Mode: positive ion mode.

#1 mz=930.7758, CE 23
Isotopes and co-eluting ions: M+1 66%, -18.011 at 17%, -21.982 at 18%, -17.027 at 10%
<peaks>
m/z 601.5186: 100 (C39H69O4+),
m/z 613.4808: 49 (C39H65O5+),
m/z 615.4977: 40 (C39H67O5+),
m/z 597.4880: 35 (C39H65O4+),
m/z 879.7420: 31,
m/z 599.5034: 25 (C39H67O4+),
m/z 277.2164: 25 (C18H29O2+),
m/z 603.5338: 23 (C39H71O4+),
m/z 631.4926: 14 (C39H67O6+),
m/z 261.2213: 13 (C18H29O+),
m/z 121.1013: 11 (C9H13+),
m/z 109.1014: 10 (C8H13+),
m/z 135.1170: 10 (C10H15+),
m/z 259.2057: 9 (C18H27O+),
m/z 241.1953: 8 (C18H25+),
m/z 339.2893: 8 (C21H39O3+),
m/z 102.1278: 7,
m/z 265.2533: 7 (C18H33O+),
m/z 163.1484: 7 (C12H19+),
m/z 337.2740: 7 (C21H37O3+),
m/z 602.5217: 6,
m/z 107.0856: 6 (C8H11+)
</peaks>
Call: Ion formula probably C57H104NO8+. Elutes at 589 s.

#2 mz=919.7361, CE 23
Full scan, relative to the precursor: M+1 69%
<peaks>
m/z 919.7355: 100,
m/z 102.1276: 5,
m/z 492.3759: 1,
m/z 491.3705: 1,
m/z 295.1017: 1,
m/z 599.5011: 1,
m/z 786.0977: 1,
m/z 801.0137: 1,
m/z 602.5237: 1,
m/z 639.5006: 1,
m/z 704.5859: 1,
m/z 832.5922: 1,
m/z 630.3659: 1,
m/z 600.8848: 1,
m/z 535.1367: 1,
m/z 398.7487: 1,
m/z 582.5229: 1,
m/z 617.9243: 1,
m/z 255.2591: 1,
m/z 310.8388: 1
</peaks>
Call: Ion formula C57H100NaO7+; adduct and structure open. This ion alone may not settle the call. Elutes at 583 s.

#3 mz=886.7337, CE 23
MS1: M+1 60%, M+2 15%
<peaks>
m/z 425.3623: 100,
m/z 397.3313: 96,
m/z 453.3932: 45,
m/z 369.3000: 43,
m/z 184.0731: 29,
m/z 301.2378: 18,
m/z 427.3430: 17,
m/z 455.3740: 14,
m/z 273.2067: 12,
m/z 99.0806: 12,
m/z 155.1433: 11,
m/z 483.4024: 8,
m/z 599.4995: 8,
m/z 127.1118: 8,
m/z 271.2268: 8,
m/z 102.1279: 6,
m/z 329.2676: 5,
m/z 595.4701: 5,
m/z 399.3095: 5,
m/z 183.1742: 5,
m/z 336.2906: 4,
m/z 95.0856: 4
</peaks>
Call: No formula scored well. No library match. Elutes at 571 s.

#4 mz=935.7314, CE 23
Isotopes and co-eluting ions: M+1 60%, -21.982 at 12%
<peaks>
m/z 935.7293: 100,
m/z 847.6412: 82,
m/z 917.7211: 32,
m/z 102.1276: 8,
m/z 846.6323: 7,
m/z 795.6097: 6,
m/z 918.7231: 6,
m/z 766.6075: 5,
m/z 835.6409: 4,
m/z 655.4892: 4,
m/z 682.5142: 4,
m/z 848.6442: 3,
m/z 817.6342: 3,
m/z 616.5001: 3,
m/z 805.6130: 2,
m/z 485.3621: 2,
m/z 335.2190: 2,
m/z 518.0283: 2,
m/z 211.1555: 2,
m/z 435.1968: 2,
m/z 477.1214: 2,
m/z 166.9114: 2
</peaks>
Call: Losses from the precursor: H2O to 917.7211. No formula scored well. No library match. Elutes at 583 s.

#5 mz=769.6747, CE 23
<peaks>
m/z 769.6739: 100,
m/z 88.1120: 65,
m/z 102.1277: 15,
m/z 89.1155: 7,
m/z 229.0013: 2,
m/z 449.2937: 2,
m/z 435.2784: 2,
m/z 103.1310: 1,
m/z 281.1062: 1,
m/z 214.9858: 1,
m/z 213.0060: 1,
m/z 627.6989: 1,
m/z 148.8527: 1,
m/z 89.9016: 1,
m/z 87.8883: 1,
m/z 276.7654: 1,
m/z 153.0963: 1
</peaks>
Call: No formula scored well. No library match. The spectrum may be mixed. Elutes at 588 s.

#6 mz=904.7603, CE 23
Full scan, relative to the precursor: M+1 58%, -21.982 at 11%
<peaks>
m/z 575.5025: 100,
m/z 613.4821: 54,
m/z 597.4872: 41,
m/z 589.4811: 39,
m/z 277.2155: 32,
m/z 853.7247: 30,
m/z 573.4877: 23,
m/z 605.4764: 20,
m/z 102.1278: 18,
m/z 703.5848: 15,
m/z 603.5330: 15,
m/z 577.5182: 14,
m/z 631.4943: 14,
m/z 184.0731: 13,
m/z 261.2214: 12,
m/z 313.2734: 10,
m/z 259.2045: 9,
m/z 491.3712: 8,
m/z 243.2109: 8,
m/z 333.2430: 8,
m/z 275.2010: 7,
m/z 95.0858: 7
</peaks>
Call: No formula scored well. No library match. Elutes at 583 s.

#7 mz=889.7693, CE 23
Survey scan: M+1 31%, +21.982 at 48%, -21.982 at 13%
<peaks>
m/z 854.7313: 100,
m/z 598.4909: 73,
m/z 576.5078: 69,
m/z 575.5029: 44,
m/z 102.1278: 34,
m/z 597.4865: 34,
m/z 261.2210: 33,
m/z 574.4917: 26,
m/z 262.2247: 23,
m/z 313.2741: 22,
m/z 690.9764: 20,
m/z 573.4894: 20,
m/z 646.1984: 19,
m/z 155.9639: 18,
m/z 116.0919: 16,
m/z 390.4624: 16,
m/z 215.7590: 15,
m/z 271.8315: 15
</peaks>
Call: Losses from the precursor: H2O + NH3 to 854.7313. No formula scored well. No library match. Elutes at 579 s.

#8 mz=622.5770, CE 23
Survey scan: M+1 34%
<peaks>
m/z 323.2944: 100 (C21H39O2+),
m/z 325.3108: 17 (C21H41O2+),
m/z 321.2787: 17 (C21H37O2+),
m/z 86.8988: 3,
m/z 262.1790: 3,
m/z 375.7749: 3,
m/z 214.9032: 3,
m/z 104.0529: 3,
m/z 69.0675: 3,
m/z 480.1582: 3
</peaks>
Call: Likely formula C39H72O4 ([M+NH4]+, ion C39H76NO4+). Class: Fatty Acyls. Confidence 0.71. Elutes at 584 s.
Possible structures for C39H72O4 [M+NH4]+ (probability): 2-[(Z)-octadec-9-enoyl]oxypropyl (Z)-octadec-9-enoate, CCCCCCCCC=CCCCCCCCC(=O)OCC(C)OC(=O)CCCCCCCC=CCCCCCCCC, p=0.12; 3-[(Z)-octadec-9-enoyl]oxypropyl (Z)-octadec-9-enoate, CCCCCCCCC=CCCCCCCCC(=O)OCCCOC(=O)CCCCCCCC=CCCCCCCCC, p=0.05; other, p=0.83

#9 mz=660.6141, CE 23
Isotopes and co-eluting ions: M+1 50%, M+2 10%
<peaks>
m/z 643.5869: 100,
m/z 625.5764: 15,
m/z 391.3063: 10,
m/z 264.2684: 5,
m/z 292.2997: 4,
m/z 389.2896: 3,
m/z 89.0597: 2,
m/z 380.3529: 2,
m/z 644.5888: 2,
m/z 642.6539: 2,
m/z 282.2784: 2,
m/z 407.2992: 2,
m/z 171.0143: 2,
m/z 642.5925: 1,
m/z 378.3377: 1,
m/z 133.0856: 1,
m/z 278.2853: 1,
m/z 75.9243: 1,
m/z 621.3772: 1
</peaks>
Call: Likely inorganic or metal-containing ion. Confidence 0.80. Elutes at 580 s.

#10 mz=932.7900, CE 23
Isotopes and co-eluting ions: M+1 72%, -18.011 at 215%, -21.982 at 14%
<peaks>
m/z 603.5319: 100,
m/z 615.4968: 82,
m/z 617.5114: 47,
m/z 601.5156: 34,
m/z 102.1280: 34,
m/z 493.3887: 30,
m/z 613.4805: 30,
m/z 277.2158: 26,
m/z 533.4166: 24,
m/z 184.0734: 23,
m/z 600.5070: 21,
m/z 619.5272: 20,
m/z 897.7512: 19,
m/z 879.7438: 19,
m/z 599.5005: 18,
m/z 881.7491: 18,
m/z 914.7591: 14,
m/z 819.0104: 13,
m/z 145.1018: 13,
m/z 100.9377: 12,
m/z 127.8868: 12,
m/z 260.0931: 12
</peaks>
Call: Ion formula probably C57H106NO8+. Elutes at 579 s.

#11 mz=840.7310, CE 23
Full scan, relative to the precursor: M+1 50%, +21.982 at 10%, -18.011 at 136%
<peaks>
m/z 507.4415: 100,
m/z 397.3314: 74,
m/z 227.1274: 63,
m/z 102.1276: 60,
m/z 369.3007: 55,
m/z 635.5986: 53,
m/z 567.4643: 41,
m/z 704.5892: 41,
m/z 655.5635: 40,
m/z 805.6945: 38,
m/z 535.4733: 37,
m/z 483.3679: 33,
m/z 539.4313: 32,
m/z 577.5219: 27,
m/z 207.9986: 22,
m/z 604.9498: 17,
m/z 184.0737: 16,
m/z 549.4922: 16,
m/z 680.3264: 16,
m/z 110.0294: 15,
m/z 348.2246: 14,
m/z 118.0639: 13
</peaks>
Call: Losses from the precursor: H2O + NH3 to 805.6945. No formula scored well. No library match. Elutes at 586 s.

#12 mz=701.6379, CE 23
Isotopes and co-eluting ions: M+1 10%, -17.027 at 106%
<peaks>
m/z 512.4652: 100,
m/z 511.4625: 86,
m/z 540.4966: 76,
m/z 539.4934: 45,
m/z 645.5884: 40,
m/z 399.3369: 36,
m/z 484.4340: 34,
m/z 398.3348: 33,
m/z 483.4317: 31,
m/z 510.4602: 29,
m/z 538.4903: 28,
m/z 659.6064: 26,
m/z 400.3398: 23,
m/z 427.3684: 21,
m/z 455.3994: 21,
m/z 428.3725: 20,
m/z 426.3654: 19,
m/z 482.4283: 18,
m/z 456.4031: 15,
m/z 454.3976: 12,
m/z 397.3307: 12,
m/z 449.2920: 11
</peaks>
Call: Ion formula probably C41H85N2O6+. This ion alone may not settle the call. Elutes at 586 s.

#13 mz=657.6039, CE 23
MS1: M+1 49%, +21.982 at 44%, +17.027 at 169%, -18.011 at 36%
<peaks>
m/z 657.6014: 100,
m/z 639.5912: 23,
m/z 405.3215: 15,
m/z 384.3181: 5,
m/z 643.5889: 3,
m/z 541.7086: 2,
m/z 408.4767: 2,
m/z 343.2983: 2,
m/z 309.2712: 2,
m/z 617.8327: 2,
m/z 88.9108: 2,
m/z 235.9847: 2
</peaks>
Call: Candidate ion formulas, none certain: C40H81O6+, score 0.74. If right, neutral C40H80O6, [M+H]+. Under C40H81O6+: main product ions: 639.5912 C40H79O5+, 405.3215 C22H45O6+. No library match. Elutes at 572 s.

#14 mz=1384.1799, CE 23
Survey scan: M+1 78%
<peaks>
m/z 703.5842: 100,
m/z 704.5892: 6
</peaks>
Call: Ion formula C84H160NaO12+; adduct and structure open. This ion alone may not settle the call. Some main peaks are unassigned, so the spectrum may be mixed. Elutes at 587 s.

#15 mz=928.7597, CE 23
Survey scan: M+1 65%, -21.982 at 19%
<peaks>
m/z 599.5027: 100 (C39H67O4+),
m/z 613.4820: 97 (C39H65O5+),
m/z 597.4874: 62 (C39H65O4+),
m/z 877.7275: 55,
m/z 277.2152: 22 (C18H29O2+),
m/z 601.5170: 20 (C39H69O4+),
m/z 261.2211: 20 (C18H29O+),
m/z 337.2744: 17 (C21H37O3+),
m/z 611.4648: 15,
m/z 109.1014: 14 (C8H13+),
m/z 102.1278: 12,
m/z 629.4769: 12 (C39H65O6+),
m/z 893.7254: 11,
m/z 615.4984: 10 (C39H67O5+),
m/z 121.1012: 10 (C9H13+),
m/z 263.2373: 10 (C18H31O+),
m/z 135.1168: 10 (C10H15+),
m/z 491.3728: 10 (C30H51O5+),
m/z 259.2055: 9 (C18H27O+),
m/z 595.4731: 9 (C39H63O4+),
m/z 489.3557: 9,
m/z 859.7200: 8
</peaks>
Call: Likely formula C57H98O8 ([M+NH4]+, ion C57H102NO8+). Confidence 0.83. Elutes at 571 s.

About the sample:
Organism or sample type: Homo sapiens
MS platform: Thermo Orbitrap Exploris 240
Time: 72 hours post infection
Strain: HFF-hTERT fibroblasts
Treatment: HCMV infection (TB40/E-GFP)
Material: cultured fibroblast cells
Study: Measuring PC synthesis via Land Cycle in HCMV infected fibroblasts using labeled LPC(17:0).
